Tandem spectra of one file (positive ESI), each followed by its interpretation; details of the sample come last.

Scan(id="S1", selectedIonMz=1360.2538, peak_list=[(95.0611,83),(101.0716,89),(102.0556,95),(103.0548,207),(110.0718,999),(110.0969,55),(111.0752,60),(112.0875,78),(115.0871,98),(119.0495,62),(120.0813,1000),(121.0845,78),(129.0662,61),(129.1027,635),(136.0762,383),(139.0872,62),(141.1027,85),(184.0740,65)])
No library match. No confident formula. By mass alone: 139.0872 C7H11N2O+, 129.0662 C5H9N2O2+, 120.0813 C8H10N+, 115.0871 C5H11N2O+, 112.0875 C5H10N3+, 110.0969 C7H12N+, 110.0718 C5H8N3+, 103.0548 C8H7+, 102.0556 C4H8NO2+, 101.0716 C4H9N2O+, 95.0611 C5H7N2+. Commonly read as 120.0813 (phenylalanine immonium), 110.0718 (histidine immonium), though other structures fit. Eluted at 2.4 min.

Scan(id="S2", chargeState="1+", selectedIonMz=414.1885, peak_list=[(55.0551,29),(60.0453,23),(60.0816,124,"C3H10N+"),(70.0659,39),(71.0738,37),(72.0817,61,"C4H10N+"),(83.0863,83,"C6H11+"),(84.0814,63,"C5H10N+"),(86.0971,473,"C5H12N+"),(104.1076,946,"C5H14NO+"),(110.0718,24),(125.0003,221,"C2H6O4P+"),(129.1027,34),(184.0739,1000,"C5H15NO4P+"),(231.1228,22),(396.1793,58,"C16H31NO8P+"),(414.1893,446,"C16H33NO9P+ precursor")])
A weak lead: LPC 8:1;O2, C16H32NO9P, [M+H]+. Eluted at 2.2 min.

Scan(id="S3", chargeState="1+", selectedIonMz=262.0605, peak_list=[(55.9351,28),(59.0501,72,"C3H7O+"),(60.0817,82,"C3H10N+"),(84.0815,34),(84.9605,36),(85.0292,1000,"C4H5O2+"),(90.9483,28),(98.9847,28),(103.0400,41),(112.0761,60,"C6H10NO+"),(120.0810,47,"C8H10N+"),(134.1357,24),(136.0761,26),(144.1016,32),(145.0501,136,"C7H8NNaO+•"),(216.1237,52),(244.1177,41),(262.0609,564,"C12H14ClNNaO2+ precursor")])
Tentatively Hydroxynorketamine, NC1(c2ccccc2Cl)CCCC(O)C1=O (C12H14ClNO2, [M+Na]+). This ion alone may not settle the call. Eluted at 0.6 min.

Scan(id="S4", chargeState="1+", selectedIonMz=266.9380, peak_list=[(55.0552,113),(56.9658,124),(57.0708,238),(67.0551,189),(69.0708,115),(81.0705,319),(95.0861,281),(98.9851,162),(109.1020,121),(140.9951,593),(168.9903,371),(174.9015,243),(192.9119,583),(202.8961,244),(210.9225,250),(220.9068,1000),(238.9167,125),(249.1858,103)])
Likely inorganic or metal-containing ion. Eluted at 1.2 min.

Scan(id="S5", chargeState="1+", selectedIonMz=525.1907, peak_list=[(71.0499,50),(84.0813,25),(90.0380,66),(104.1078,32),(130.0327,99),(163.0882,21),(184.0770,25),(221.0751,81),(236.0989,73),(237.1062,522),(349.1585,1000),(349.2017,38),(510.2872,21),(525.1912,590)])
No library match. Formula candidates: C24H33N2O9S+ (94% of fragment height). By mass alone: 71.0499 C4H7O+. Eluted at 2.1 min.

Scan(id="S6", chargeState="1+", selectedIonMz=272.1354, peak_list=[(56.9657,79),(61.0406,379),(69.0707,221,"C5H9+"),(74.0246,56,"C2H4NO2+"),(84.9603,60),(86.0973,66,"C5H12N+"),(96.0815,78,"C6H10N+"),(98.0357,102,"C3H4N3O+"),(110.0353,118,"C4H4N3O+"),(115.0758,132,"C6H11O2+"),(123.0923,48,"C7H11N2+"),(143.0021,67),(166.0980,392,"C8H12N3O+"),(186.1246,50,"C8H16N3O2+"),(212.0833,50),(212.1036,1000,"C9H14N3O3+"),(229.1301,112,"C9H17N4O3+"),(272.1346,383,"C10H18N5O4+ precursor")])
Likely formula C10H17N5O4 ([M+H]+, ion C10H18N5O4+). Likely class: Carboxylic acids and derivatives. Eluted at 0.6 min.

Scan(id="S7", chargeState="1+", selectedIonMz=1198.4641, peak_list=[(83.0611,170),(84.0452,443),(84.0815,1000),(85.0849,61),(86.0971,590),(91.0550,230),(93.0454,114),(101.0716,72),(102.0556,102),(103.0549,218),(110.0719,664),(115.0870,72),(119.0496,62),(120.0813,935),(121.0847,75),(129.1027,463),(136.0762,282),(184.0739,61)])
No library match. No confident formula. By mass alone: 120.0813 C8H10N+, 115.0870 C5H11N2O+, 110.0719 C5H8N3+, 103.0549 C8H7+, 102.0556 C4H8NO2+, 101.0716 C4H9N2O+, 93.0454 C5H5N2+, 91.0550 C7H7+, 86.0971 C5H12N+, 84.0815 C5H10N+, 84.0452 C4H6NO+, 83.0611 C4H7N2+. Commonly read as 120.0813 (phenylalanine immonium), 110.0719 (histidine immonium), 91.0550 (benzyl or tropylium), though other structures fit. Eluted at 2.4 min.

Scan(id="S8", chargeState="1+", selectedIonMz=225.0686, peak_list=[(67.0550,23),(69.0708,33),(79.0550,22),(83.0499,24),(95.0498,26),(113.0158,78,"C6H6Cl+"),(125.0157,1000,"C7H6Cl+"),(127.0128,103),(138.9950,25),(141.0105,407,"C7H6ClO+"),(156.0936,20),(163.0313,72,"C10H8Cl+"),(165.0472,32),(181.0610,39),(191.0627,321),(192.9120,23),(209.0732,837),(220.9067,25)])
Tentative composition C12H14ClO2+. This ion alone may not settle the call. Eluted at 2.2 min.

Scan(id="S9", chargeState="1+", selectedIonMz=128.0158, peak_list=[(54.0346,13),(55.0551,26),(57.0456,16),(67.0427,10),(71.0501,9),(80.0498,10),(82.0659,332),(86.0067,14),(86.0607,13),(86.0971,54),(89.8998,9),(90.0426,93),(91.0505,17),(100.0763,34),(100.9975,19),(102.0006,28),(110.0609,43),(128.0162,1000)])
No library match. No confident formula. Eluted at 2.2 min.

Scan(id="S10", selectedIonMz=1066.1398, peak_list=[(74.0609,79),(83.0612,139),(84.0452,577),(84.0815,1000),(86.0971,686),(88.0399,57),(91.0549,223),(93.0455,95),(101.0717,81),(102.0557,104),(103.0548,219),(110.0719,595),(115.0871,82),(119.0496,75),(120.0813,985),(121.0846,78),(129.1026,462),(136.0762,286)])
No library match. No confident formula. By mass alone: 120.0813 C8H10N+, 115.0871 C5H11N2O+, 110.0719 C5H8N3+, 103.0548 C8H7+, 102.0557 C4H8NO2+, 101.0717 C4H9N2O+, 93.0455 C5H5N2+, 91.0549 C7H7+, 88.0399 C3H6NO2+, 86.0971 C5H12N+, 84.0815 C5H10N+, 84.0452 C4H6NO+, 83.0612 C4H7N2+, 74.0609 C3H8NO+. Commonly read as 120.0813 (phenylalanine immonium), 110.0719 (histidine immonium), 91.0549 (benzyl or tropylium), though other structures fit. Eluted at 2.4 min.

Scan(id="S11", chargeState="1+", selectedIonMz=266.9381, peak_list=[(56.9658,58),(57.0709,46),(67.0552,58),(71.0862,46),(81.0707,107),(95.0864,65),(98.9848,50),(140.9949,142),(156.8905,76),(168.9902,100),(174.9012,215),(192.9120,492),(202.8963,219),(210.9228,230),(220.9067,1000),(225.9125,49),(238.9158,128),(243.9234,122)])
Likely inorganic or metal-containing ion. Eluted at 2.0 min.

Scan(id="S12", chargeState="1+", selectedIonMz=428.2045, peak_list=[(60.0817,101,"C3H10N+"),(71.0737,30),(86.0971,370,"C5H12N+"),(97.1018,28),(98.9848,20),(104.1076,491,"C5H14NO+"),(125.0003,207,"C2H6O4P+"),(125.0966,21),(184.0739,1000,"C5H15NO4P+"),(252.0882,30),(410.1945,34),(428.2051,248,"C17H35NO9P+ precursor")])
Likely the lipid LPC 9:1;O2 (C17H34NO9P, [M+H]+). Eluted at 2.2 min.

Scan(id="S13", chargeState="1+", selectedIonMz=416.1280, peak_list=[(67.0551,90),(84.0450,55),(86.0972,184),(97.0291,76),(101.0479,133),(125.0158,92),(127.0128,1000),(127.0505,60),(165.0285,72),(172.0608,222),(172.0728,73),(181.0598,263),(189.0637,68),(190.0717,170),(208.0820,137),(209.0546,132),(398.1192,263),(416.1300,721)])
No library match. Formula candidates: C14H23N3NaO10+ (96% of fragment height). Top candidate: [M+Na]+ of C14H23N3O10. Assuming C14H23N3NaO10+: fragments: 398.1192 C14H21N3NaO9+, 209.0546 C7H10N2NaO4+, 208.0820 C7H14NO6+, 190.0717 C7H12NO5+, 189.0637 C8H10N2NaO2+, 181.0598 C6H10N2NaO3+, 172.0728 C6H10N3O3+, 172.0608 C7H10NO4+, 165.0285 C5H6N2NaO3+, 127.0505 C5H7N2O2+, 127.0128 C2H4N2NaO3+, 97.0291 C5H5O2+, 86.0972 C5H12N+, 84.0450 C4H6NO+, 67.0551 C5H7+. Neutral losses: H2O to 398.1192. Eluted at 2.3 min.

Scan(id="S14", chargeState="1+", selectedIonMz=176.0709, peak_list=[(70.0660,254),(113.0715,154),(120.0814,86,"C8H10N+"),(130.0656,1000,"C9H8N+"),(131.0691,138),(132.0450,347,"C8H6NO+"),(133.0082,85),(133.0483,137),(135.0036,258),(148.0761,154,"C9H10NO+"),(152.9395,125),(153.0143,303),(158.0605,481,"C10H8NO+"),(158.0801,89),(159.0637,180),(159.0767,190),(171.0251,78),(176.0709,504,"C10H10NO2+ precursor")])
Likely formula C10H9NO2 ([M+H]+, ion C10H10NO2+). Eluted at 0.6 min.
Structure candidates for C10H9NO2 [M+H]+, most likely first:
- Indole-3-acetic acid, O=C(O)Cc1c[nH]c2ccccc12, p=0.07
- 7-hydroxy-4-methyl-1H-quinolin-2-one, Cc1cc(=O)[nH]c2cc(O)ccc12, p=0.03
- other, p=0.90

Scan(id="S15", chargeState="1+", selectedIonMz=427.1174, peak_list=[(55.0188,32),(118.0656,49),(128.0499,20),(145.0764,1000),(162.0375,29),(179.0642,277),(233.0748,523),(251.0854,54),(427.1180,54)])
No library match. Formula candidates: C18H23N2O8S+ (100% of fragment height). Top candidate: [M+H]+ of C18H22N2O8S. Assuming C18H23N2O8S+: fragments: 251.0854 C12H15N2O2S+, 233.0748 C12H13N2OS+, 179.0642 C9H11N2S+, 145.0764 C9H9N2+, 118.0656 C8H8N+. Eluted at 2.3 min.

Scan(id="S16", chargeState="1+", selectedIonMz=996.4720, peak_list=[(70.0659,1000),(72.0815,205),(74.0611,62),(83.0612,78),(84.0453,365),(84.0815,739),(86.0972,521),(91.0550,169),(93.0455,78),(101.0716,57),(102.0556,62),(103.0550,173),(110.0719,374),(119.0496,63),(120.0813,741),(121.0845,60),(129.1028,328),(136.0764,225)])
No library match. No confident formula. By mass alone: 136.0764 C8H10NO+, 129.1028 C6H13N2O+, 120.0813 C8H10N+, 110.0719 C5H8N3+, 103.0550 C8H7+, 102.0556 C4H8NO2+, 101.0716 C4H9N2O+, 93.0455 C5H5N2+, 91.0550 C7H7+, 86.0972 C5H12N+, 84.0815 C5H10N+, 84.0453 C4H6NO+, 83.0612 C4H7N2+, 74.0611 C3H8NO+, 72.0815 C4H10N+, 70.0659 C4H8N+. Commonly read as 136.0764 (tyrosine immonium), 120.0813 (phenylalanine immonium), 110.0719 (histidine immonium), though other structures fit. Eluted at 2.4 min.

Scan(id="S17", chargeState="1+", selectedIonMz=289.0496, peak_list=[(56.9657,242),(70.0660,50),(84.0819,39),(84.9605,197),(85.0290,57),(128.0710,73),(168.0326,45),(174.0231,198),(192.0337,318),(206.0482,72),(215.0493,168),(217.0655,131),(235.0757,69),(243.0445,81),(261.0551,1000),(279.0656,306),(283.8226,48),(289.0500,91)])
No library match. No confident formula. Neutral losses: CO to 261.0551, C2H2O3 to 215.0493. By mass alone: 85.0290 C4H5O2+. Eluted at 0.6 min.

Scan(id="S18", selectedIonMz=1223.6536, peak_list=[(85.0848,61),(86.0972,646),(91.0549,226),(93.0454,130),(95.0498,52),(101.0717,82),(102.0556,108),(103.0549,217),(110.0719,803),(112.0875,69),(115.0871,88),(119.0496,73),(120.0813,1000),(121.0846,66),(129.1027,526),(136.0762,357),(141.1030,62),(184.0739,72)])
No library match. No confident formula. By mass alone: 141.1030 C7H13N2O+, 120.0813 C8H10N+, 115.0871 C5H11N2O+, 112.0875 C5H10N3+, 110.0719 C5H8N3+, 103.0549 C8H7+, 102.0556 C4H8NO2+, 101.0717 C4H9N2O+, 95.0498 C6H7O+, 93.0454 C5H5N2+, 91.0549 C7H7+, 86.0972 C5H12N+. Commonly read as 120.0813 (phenylalanine immonium), 110.0719 (histidine immonium), 91.0549 (benzyl or tropylium), though other structures fit. Eluted at 2.4 min.

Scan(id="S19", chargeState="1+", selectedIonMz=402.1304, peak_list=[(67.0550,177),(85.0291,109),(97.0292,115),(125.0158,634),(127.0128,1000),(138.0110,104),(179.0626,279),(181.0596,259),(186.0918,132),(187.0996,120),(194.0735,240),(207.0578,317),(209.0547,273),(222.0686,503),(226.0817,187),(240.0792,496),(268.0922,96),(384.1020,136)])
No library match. No confident formula. Neutral losses: C6H10O5 to 240.0792, C6H12O6 to 222.0686. By mass alone: 97.0292 C5H5O2+, 85.0291 C4H5O2+, 67.0550 C5H7+. Eluted at 2.4 min.

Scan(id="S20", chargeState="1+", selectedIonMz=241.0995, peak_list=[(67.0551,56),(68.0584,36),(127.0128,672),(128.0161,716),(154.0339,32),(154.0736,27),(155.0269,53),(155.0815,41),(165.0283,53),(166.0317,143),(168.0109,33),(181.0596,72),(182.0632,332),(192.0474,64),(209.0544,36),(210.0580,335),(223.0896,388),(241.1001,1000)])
Reads as iron adduct ion (FeC10H21N2O+). Eluted at 2.2 min.

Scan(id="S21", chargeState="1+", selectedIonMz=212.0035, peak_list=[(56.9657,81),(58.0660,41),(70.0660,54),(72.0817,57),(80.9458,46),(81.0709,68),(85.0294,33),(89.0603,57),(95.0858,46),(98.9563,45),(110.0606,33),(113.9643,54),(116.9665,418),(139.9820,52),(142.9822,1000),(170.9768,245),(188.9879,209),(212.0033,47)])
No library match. No confident formula. Eluted at 2.1 min.

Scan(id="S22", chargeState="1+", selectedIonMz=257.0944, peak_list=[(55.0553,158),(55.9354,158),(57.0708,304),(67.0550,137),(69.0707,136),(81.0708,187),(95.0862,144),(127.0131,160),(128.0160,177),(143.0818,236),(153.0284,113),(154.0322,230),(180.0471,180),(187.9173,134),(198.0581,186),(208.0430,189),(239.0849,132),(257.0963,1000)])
Reads as iron adduct ion (FeC10H21N2O2+). This scan alone may not settle the call. Eluted at 0.7 min.

Scan(id="S23", chargeState="1+", selectedIonMz=337.1395, peak_list=[(68.0501,49,"C4H6N+"),(80.0503,40,"C5H6N+"),(96.0451,48,"C5H6NO+"),(97.0291,56,"C5H5O2+"),(110.0607,40,"C6H8NO+"),(120.0448,72,"C7H6NO+"),(130.0657,499,"C9H8N+"),(132.0448,318,"C8H6NO+"),(150.0551,89,"C8H8NO2+"),(157.0763,78,"C10H9N2+"),(158.0605,447,"C10H8NO+"),(175.0872,237,"C10H11N2O+"),(187.0857,69),(188.0923,234,"C8H14NO4+"),(253.0980,74,"C15H13N2O2+"),(301.1182,60),(319.1285,231),(337.1399,1000,"C16H21N2O6+ precursor")])
Tentative composition C16H21N2O6+. Eluted at 0.9 min.

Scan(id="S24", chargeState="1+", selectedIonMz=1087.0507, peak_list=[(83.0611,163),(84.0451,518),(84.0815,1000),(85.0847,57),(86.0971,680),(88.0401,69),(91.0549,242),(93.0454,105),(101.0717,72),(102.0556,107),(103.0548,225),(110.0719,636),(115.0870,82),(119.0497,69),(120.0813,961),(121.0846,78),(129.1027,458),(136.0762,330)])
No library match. No confident formula. By mass alone: 120.0813 C8H10N+, 115.0870 C5H11N2O+, 110.0719 C5H8N3+, 103.0548 C8H7+, 102.0556 C4H8NO2+, 101.0717 C4H9N2O+, 93.0454 C5H5N2+, 91.0549 C7H7+, 88.0401 C3H6NO2+, 86.0971 C5H12N+, 84.0815 C5H10N+, 84.0451 C4H6NO+, 83.0611 C4H7N2+. Commonly read as 120.0813 (phenylalanine immonium), 110.0719 (histidine immonium), 91.0549 (benzyl or tropylium), though other structures fit. Eluted at 2.4 min.

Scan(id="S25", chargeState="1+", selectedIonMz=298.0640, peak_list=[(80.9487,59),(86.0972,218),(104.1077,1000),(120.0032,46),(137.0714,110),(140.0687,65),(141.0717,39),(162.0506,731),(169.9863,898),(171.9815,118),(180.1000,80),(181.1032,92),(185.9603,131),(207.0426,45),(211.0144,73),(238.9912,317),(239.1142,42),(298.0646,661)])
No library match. No confident formula. Neutral losses: C3H9N to 238.9912. By mass alone: 86.0972 C5H12N+. Commonly read as 86.0972 (leucine or isoleucine immonium), though other structures fit. Eluted at 0.3 min.

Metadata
Organism or sample type: Mus musculus
Acquired on: Q Exactive Plus
This injection: latitude and longitude as deposited: 35.19 N, 97.44 W; health: healthy; material: plasma; extract: methanol-water then dichloromethane-methanol; treatment: uninfected control; method: C8 reverse phase, positive polarity, ddMS2, Q Exactive Plus
Title: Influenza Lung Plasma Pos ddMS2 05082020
